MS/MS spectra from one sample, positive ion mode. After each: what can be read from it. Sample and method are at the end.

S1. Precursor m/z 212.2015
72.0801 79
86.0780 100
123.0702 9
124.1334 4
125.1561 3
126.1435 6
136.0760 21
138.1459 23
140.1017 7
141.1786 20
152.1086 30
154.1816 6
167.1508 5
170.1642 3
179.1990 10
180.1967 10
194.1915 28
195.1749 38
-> Ion formula probably C13H26NO+. Much of the strong signal is not assigned to this ion. RT 1940 s.

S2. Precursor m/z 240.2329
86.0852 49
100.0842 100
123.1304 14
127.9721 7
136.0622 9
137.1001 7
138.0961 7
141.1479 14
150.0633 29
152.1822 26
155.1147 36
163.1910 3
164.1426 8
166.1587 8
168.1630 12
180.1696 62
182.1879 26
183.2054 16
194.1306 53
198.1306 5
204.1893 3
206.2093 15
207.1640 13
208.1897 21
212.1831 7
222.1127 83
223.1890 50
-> Ion formula probably C15H30NO+. A better scan would help confirm this. Much of the strong signal is not assigned to this ion. RT 1941 s.

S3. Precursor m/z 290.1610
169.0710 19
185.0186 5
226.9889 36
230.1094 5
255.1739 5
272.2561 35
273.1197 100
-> Composition C13H24NO6+; not identified further. A better scan would help confirm this. RT 1955 s.

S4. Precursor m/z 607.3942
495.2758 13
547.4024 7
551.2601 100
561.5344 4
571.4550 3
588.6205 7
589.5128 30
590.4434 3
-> Ion formula probably C38H56O4P+. A better scan would help confirm this. Much of the strong signal is not assigned to this ion. RT 1955 s.

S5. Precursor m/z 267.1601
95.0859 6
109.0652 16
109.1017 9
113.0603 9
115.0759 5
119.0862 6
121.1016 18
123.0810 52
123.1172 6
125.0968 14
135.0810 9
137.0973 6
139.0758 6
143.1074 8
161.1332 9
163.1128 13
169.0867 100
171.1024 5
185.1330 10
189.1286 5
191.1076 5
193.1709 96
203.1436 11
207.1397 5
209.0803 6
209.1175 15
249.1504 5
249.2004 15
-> Likely formula C15H22O4 ([M+H]+, ion C15H23O4+). Estimated probability 0.86. RT 1956 s.
Peaks: 95.0859 C7H11+; 109.0652 C7H9O+; 109.1017 C8H13+; 113.0603 C6H9O2+; 115.0759 C6H11O2+; 119.0862 C9H11+; 121.1016 C9H13+; 123.0810 C8H11O+; 123.1172 C9H15+; 125.0968 C8H13O+; 135.0810 C9H11O+; 137.0973 C9H13O+; 139.0758 C8H11O2+; 143.1074 C8H15O2+; 161.1332 C12H17+; 163.1128 C11H15O+; 169.0867 C9H13O3+; 171.1024 C9H15O3+; 185.1330 C14H17+; 189.1286 C13H17O+; 191.1076 C12H15O2+; 203.1436 C14H19O+; 207.1397 C13H19O2+; 209.1175 C12H17O3+; 249.1504 C15H21O3+

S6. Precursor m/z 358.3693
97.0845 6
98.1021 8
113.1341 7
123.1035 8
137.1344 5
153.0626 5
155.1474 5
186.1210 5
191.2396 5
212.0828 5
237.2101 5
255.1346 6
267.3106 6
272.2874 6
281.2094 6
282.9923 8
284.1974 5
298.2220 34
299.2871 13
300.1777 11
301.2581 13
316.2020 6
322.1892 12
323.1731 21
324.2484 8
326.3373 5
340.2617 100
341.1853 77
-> Ion formula probably C22H48NO2+. Much of the strong signal is not assigned to this ion. RT 1956 s.

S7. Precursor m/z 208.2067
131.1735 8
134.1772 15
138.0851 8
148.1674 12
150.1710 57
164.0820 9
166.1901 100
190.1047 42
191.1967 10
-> Composition C14H26N+; not identified further. A better scan would help confirm this. Much of the strong signal is not assigned to this ion. RT 1957 s.

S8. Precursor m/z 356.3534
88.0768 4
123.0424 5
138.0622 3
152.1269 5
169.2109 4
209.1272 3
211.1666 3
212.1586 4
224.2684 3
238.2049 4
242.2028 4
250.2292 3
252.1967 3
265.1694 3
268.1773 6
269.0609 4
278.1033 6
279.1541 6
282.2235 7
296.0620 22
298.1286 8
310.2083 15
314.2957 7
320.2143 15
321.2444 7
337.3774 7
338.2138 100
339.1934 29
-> Ion formula probably C22H46NO2+. Much of the strong signal is not assigned to this ion. RT 1964 s.

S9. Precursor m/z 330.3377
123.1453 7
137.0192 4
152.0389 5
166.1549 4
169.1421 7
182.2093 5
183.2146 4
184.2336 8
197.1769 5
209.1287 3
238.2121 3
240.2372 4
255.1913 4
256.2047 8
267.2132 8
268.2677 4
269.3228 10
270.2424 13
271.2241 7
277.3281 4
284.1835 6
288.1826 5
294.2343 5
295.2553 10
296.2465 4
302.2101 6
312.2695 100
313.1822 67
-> Ion formula probably C20H44NO2+. Much of the strong signal is not assigned to this ion. RT 1965 s.

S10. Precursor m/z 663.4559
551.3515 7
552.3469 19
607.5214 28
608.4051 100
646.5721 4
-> Composition C42H64O4P+; not identified further. A better scan would help confirm this. Much of the strong signal is not assigned to this ion. RT 1968 s.

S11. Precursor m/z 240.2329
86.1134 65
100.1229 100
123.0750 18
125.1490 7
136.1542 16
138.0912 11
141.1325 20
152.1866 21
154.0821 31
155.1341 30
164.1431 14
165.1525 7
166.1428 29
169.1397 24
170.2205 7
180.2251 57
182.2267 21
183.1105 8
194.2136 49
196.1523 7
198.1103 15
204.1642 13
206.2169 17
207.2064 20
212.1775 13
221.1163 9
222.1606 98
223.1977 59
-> Ion formula probably C15H30NO+. Much of the strong signal is not assigned to this ion. RT 1968 s.

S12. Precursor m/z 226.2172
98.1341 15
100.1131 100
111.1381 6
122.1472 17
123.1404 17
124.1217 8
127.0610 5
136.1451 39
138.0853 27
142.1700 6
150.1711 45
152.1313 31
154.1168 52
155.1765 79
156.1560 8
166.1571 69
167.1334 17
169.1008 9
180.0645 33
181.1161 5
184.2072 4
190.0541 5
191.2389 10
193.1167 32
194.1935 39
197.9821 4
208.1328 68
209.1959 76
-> Ion formula probably C14H28NO+. Much of the strong signal is not assigned to this ion. RT 1975 s.

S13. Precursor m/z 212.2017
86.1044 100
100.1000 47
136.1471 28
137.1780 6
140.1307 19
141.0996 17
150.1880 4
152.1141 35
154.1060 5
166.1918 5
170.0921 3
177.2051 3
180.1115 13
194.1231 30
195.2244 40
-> Ion formula probably C13H26NO+. Much of the strong signal is not assigned to this ion. RT 1983 s.

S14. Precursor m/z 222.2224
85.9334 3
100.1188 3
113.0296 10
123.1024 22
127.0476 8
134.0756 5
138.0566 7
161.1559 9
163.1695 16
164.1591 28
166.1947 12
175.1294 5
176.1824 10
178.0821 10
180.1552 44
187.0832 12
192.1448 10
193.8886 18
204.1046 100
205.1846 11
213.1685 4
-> Ion formula probably C15H28N+. Much of the strong signal is not assigned to this ion. RT 1986 s.

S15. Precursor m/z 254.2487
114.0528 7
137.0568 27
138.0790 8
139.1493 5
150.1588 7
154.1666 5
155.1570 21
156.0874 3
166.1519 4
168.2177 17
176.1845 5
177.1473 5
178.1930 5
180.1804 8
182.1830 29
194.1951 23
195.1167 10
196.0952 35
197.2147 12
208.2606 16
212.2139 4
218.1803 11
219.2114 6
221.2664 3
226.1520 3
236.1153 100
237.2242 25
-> Ion formula probably C16H32NO+. Much of the strong signal is not assigned to this ion. RT 1986 s.

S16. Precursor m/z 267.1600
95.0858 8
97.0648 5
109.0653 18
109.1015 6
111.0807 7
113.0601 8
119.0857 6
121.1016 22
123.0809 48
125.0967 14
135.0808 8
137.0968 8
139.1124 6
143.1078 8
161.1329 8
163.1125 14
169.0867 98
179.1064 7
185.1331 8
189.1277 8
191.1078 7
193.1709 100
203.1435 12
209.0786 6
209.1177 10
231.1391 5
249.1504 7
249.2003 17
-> Likely formula C15H22O4 ([M+H]+, ion C15H23O4+). Estimated probability 0.86. RT 1987 s.
Peaks: 95.0858 C7H11+; 97.0648 C6H9O+; 109.0653 C7H9O+; 109.1015 C8H13+; 111.0807 C7H11O+; 113.0601 C6H9O2+; 119.0857 C9H11+; 121.1016 C9H13+; 123.0809 C8H11O+; 125.0967 C8H13O+; 135.0808 C9H11O+; 137.0968 C9H13O+; 139.1124 C9H15O+; 143.1078 C8H15O2+; 161.1329 C12H17+; 163.1125 C11H15O+; 169.0867 C9H13O3+; 179.1064 C11H15O2+; 185.1331 C14H17+; 189.1277 C13H17O+; 191.1078 C12H15O2+; 203.1435 C14H19O+; 209.1177 C12H17O3+; 231.1391 C15H19O2+; 249.1504 C15H21O3+

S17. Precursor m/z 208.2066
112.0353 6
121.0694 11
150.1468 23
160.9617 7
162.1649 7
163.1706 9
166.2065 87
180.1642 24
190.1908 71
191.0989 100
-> Ion formula probably C14H26N+. Much of the strong signal is not assigned to this ion. RT 1991 s.

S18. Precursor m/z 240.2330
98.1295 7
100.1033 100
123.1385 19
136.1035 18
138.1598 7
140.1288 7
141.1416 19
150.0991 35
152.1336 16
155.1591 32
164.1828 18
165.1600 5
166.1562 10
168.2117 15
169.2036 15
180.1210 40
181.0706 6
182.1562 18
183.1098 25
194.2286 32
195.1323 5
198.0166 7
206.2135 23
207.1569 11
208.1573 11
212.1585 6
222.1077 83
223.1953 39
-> Ion formula probably C15H30NO+. Much of the strong signal is not assigned to this ion. RT 1994 s.

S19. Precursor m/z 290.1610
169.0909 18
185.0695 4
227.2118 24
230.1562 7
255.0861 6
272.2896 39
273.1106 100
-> Composition C13H24NO6+; not identified further. A better scan would help confirm this. Much of the strong signal is not assigned to this ion. RT 2005 s.

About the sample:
Sample origin: Homo sapiens
Instrument: LTQ Orbitrap Velos
Sample metadata: material: cells; treatment: SARS-CoV-2 infection (USA-WA1/2020); strain: HEK293T-ACE2; time: 24 h
Title: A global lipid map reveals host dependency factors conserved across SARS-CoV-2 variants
